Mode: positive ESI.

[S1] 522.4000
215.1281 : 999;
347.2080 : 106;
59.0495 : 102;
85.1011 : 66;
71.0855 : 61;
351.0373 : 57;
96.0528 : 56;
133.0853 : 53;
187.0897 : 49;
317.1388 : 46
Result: Candidate ion formulas, none certain: C27H56NO8+ (62% of fragment height). If C27H56NO8+: fragment formulas: 215.1281 C11H19O4+, 85.1011 C6H13+, 71.0855 C5H11+, 59.0495 C3H7O+. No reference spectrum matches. tR 423 s.

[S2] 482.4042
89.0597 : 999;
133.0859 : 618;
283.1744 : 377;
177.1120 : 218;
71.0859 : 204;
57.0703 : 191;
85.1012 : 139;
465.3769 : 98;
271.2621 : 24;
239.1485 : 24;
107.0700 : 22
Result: Likely formula C25H52O7 ([M+NH4]+, ion C25H56NO7+). Class: Organooxygen compounds. tR 433 s.
Fragment ions: 465.3769 C25H53O7+ (NH3 lost); 283.1744 C12H27O7+ (C13H29N lost); 85.1012 C6H13+; 71.0859 C5H11+; 57.0703 C4H9+
Chance of each structure for C25H52O7 [M+NH4]+: CCCCCCCCCCCCCOCCOCCOCCOCCOCCOCCO, p=27%; CCCCCCCCCCCC(C)OCCOCCOCCOCCOCCOCCO (in silico), p=8%; something else, p=65%

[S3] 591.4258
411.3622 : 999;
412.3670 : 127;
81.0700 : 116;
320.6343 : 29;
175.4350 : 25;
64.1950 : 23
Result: Likely formula C35H58O7 ([M+H]+, ion C35H59O7+). tR 457 s.
Fragment ions: 411.3622 C29H47O+ (C6H12O6 lost); 81.0700 C6H9+
Chance of each structure for C35H58O7 [M+H]+: CCC(CCC(C)C1CCC2C3C(=O)C=C4CC(OC5OC(CO)C(O)C(O)C5O)CCC4(C)C3CCC12C)C(C)C, p=14%; something else, p=86%

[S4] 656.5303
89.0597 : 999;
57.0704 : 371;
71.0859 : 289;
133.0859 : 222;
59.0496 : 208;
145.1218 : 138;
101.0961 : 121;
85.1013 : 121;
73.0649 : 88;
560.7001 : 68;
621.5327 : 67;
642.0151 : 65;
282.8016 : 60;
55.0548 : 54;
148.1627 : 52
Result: [M+NH4]+ of C34H70O10; a weak lead is CCCCCCCCCCCCCCCCOCCOCCOCCOCCOCCOCCOCCOCCOCCO or something close to it. Class: Organooxygen compounds. tR 493 s.
Fragment ions: 145.1218 C8H17O2+; 101.0961 C6H13O+; 85.1013 C6H13+; 73.0649 C4H9O+; 71.0859 C5H11+; 59.0496 C3H7O+; 57.0704 C4H9+; 55.0548 C4H7+
Chance of each structure for C34H70O10 [M+NH4]+: CCCCCCCCCCCCCCCCOCCOCCOCCOCCOCCOCCOCCOCCOCCO, p=68%; something else, p=32%

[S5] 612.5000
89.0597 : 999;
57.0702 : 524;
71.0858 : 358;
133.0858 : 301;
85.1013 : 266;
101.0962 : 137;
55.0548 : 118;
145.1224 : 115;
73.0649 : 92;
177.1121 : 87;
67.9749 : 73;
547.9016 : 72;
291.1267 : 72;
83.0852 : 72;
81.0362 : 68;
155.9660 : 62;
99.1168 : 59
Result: [M+NH4]+ of C32H66O9; a weak lead is CCCCCCCCCCCCOCCOCCOCCOCCOCCOCCOCCOCCOCCCC or something close to it. Class: Organooxygen compounds. tR 497 s.
Fragment ions: 145.1224 C8H17O2+; 101.0962 C6H13O+; 99.1168 C7H15+; 85.1013 C6H13+; 83.0852 C6H11+; 73.0649 C4H9O+; 71.0858 C5H11+; 57.0702 C4H9+; 55.0548 C4H7+
Chance of each structure for C32H66O9 [M+NH4]+: CCCCCCCCCCCCOCCOCCOCCOCCOCCOCCOCCOCCOCCCC, p=65%; CCCCCCCCCCCCCCCCOCCOCCOCCOCCOCCOCCOCCOCCO, p=4%; something else, p=31%

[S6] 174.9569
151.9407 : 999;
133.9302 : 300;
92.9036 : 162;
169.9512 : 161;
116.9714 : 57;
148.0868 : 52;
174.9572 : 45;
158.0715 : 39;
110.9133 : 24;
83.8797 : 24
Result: Likely inorganic or metal-containing ion. tR 505 s.

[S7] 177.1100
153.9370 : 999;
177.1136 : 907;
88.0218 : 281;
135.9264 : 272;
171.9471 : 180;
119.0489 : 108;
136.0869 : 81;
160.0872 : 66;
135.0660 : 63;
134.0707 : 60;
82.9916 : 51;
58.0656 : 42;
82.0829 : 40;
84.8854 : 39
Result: No formula scored well. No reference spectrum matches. tR 527 s.

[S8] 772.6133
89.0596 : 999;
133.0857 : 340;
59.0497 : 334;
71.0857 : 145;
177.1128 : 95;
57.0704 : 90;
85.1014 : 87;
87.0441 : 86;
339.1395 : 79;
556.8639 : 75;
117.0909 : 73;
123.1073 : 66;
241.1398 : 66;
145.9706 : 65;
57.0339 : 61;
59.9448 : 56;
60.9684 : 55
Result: [M+NH4]+ of C40H82O12; a weak lead is CCCCCCCCCCCCCCCCCCOCCOCCOCCOCCOCCOCCOCCOCCOCCOCCOCCO or something close to it. Class: Organooxygen compounds. tR 534 s.
Fragment ions: 177.1128 C8H17O4+; 133.0857 C6H13O3+; 117.0909 C6H13O2+; 89.0596 C4H9O2+; 87.0441 C4H7O2+; 85.1014 C6H13+; 71.0857 C5H11+; 59.0497 C3H7O+; 57.0704 C4H9+; 57.0339 C3H5O+
Chance of each structure for C40H82O12 [M+NH4]+: CCCCCCCCCCCCCCCCCCOCCOCCOCCOCCOCCOCCOCCOCCOCCOCCOCCO, p=54%; something else, p=46%

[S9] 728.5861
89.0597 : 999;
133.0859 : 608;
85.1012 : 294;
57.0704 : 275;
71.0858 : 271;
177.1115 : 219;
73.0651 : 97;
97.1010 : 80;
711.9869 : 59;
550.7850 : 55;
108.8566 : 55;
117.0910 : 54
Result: [M+NH4]+ of C38H78O11; a weak lead is CCCCCCCCCCCCCCCCCCOCCOCCOCCOCCOCCOCCOCCOCCOCCOCCO or something close to it. Class: Organooxygen compounds. tR 535 s.
Fragment ions: 117.0910 C6H13O2+; 97.1010 C7H13+; 85.1012 C6H13+; 73.0651 C4H9O+; 71.0858 C5H11+; 57.0704 C4H9+
Chance of each structure for C38H78O11 [M+NH4]+: CCCCCCCCCCCCCCCCCCOCCOCCOCCOCCOCCOCCOCCOCCOCCOCCO, p=68%; something else, p=32%

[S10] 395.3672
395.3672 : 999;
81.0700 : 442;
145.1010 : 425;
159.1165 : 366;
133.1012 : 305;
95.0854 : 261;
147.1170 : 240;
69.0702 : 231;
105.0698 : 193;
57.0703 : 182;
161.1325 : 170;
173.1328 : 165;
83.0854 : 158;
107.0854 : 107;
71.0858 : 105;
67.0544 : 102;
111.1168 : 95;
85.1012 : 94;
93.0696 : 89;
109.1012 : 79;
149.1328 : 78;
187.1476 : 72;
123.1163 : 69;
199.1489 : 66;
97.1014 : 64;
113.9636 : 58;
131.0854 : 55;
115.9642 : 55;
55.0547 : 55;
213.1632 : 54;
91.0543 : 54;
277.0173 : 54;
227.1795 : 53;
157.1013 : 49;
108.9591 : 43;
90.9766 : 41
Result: Likely formula C29H50O2 ([M+H-2H2O]+, ion C29H47+). Class: Steroids and steroid derivatives. tR 535 s.
Fragment ions: 395.3672 C29H47+ precursor; 227.1795 C17H23+ (C12H24 lost); 213.1632 C16H21+ (C13H26 lost); 199.1489 C15H19+ (C14H28 lost); 187.1476 C14H19+; 173.1328 C13H17+; 161.1325 C12H17+; 159.1165 C12H15+; 157.1013 C12H13+; 149.1328 C11H17+; 147.1170 C11H15+; 145.1010 C11H13+; 133.1012 C10H13+; 131.0854 C10H11+; 123.1163 C9H15+; 111.1168 C8H15+; 109.1012 C8H13+; 107.0854 C8H11+; 105.0698 C8H9+; 97.1014 C7H13+; 95.0854 C7H11+; 93.0696 C7H9+; 91.0543 C7H7+; 85.1012 C6H13+; 83.0854 C6H11+; 81.0700 C6H9+; 71.0858 C5H11+; 69.0702 C5H9+; 67.0544 C5H7+; 57.0703 C4H9+; 55.0547 C4H7+

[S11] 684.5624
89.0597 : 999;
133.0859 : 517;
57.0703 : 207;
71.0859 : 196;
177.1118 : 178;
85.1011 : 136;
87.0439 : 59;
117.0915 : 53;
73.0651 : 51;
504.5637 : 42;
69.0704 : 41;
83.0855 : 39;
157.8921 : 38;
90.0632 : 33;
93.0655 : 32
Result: [M+NH4]+ of C36H74O10; a weak lead is CCCCCCCCCCCCCCCCCCOCCOCCOCCOCCOCCOCCOCCOCCOCCO or something close to it. Class: Organooxygen compounds. tR 536 s.
Fragment ions: 117.0915 C6H13O2+; 87.0439 C4H7O2+; 85.1011 C6H13+; 73.0651 C4H9O+; 71.0859 C5H11+; 69.0704 C5H9+; 57.0703 C4H9+
Chance of each structure for C36H74O10 [M+NH4]+: CCCCCCCCCCCCCCCCCCOCCOCCOCCOCCOCCOCCOCCOCCOCCO, p=54%; something else, p=46%

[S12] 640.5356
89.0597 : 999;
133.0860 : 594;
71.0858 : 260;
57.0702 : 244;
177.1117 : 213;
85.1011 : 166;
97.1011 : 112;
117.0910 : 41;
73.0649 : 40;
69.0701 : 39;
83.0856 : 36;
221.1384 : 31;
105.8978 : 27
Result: [M+NH4]+ of C34H70O9; a weak lead is CCCCCCCCCCCCCCCCCCOCCOCCOCCOCCOCCOCCOCCOCCO or something close to it. Class: Organooxygen compounds. tR 537 s.
Fragment ions: 117.0910 C6H13O2+; 97.1011 C7H13+; 85.1011 C6H13+; 73.0649 C4H9O+; 71.0858 C5H11+; 57.0702 C4H9+
Chance of each structure for C34H70O9 [M+NH4]+: CCCCCCCCCCCCCCCCCCOCCOCCOCCOCCOCCOCCOCCOCCO, p=62%; something else, p=38%

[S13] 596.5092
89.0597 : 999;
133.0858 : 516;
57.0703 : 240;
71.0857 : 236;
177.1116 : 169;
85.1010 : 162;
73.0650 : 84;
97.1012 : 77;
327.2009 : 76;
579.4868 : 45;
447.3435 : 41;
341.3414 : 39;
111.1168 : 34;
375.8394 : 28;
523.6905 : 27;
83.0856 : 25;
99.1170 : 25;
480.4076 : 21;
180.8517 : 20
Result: [M+NH4]+ of C32H66O8; a weak lead is CCCCCCCCCCCCCCCCCCOCCOCCOCCOCCOCCOCCOCCO or something close to it. Class: Organooxygen compounds. tR 539 s.
Fragment ions: 327.2009 C14H31O8+; 97.1012 C7H13+; 85.1010 C6H13+; 73.0650 C4H9O+; 71.0857 C5H11+; 57.0703 C4H9+
Chance of each structure for C32H66O8 [M+NH4]+: CCCCCCCCCCCCCCCCCCOCCOCCOCCOCCOCCOCCOCCO, p=50%; something else, p=50%

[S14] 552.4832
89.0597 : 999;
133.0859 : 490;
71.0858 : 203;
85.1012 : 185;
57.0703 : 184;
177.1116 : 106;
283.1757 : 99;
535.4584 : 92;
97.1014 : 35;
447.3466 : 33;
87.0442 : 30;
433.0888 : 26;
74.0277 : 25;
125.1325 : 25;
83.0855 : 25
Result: [M+NH4]+ of C30H62O7; a weak lead is CCCCCCCCCCCCCCCCCCOCCOCCOCCOCCOCCOCCO or something close to it. Class: Organooxygen compounds. tR 540 s.
Fragment ions: 535.4584 C30H63O7+ (NH3 lost); 283.1757 C12H27O7+; 85.1012 C6H13+; 71.0858 C5H11+; 57.0703 C4H9+
Chance of each structure for C30H62O7 [M+NH4]+: CCCCCCCCCCCCCCCCCCOCCOCCOCCOCCOCCOCCO, p=67%; something else, p=33%

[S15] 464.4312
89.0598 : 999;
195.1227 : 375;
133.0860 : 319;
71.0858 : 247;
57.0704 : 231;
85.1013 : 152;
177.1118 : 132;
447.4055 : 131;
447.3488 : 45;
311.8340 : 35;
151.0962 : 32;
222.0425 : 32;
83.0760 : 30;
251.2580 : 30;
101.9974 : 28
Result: [M+NH4]+ of C26H54O5; a weak lead is 2-[2-[2-(2-octadecoxyethoxy)ethoxy]ethoxy]ethanol, CCCCCCCCCCCCCCCCCCOCCOCCOCCOCCO or something close to it. Class: Organooxygen compounds. tR 542 s.
Fragment ions: 447.4055 C26H55O5+ (NH3 lost); 195.1227 C8H19O5+; 85.1013 C6H13+; 71.0858 C5H11+; 57.0704 C4H9+
Chance of each structure for C26H54O5 [M+NH4]+: 2-[2-[2-(2-octadecoxyethoxy)ethoxy]ethoxy]ethanol, CCCCCCCCCCCCCCCCCCOCCOCCOCCOCCO, p=67%; something else, p=33%

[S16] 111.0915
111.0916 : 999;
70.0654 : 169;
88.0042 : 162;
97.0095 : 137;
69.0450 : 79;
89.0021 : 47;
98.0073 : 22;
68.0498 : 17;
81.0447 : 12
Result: Ion formula C6H11N2+; adduct and structure open. tR 621 s.

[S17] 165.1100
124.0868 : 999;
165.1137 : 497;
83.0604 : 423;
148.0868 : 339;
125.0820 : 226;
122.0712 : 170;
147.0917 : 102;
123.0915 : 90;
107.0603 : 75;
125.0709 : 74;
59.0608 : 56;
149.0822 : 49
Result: By mass alone: 83.0604 C4H7N2+, 59.0608 C2H7N2+. No formula scored well. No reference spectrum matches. tR 702 s.

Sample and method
Source: Homo sapiens
Acquired on: Q Exactive
Preparation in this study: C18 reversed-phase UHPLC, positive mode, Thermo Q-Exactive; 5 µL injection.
Time: 19:00
Method: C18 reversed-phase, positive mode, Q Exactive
Data set: SEED - - part 1 Jan 2018
Repository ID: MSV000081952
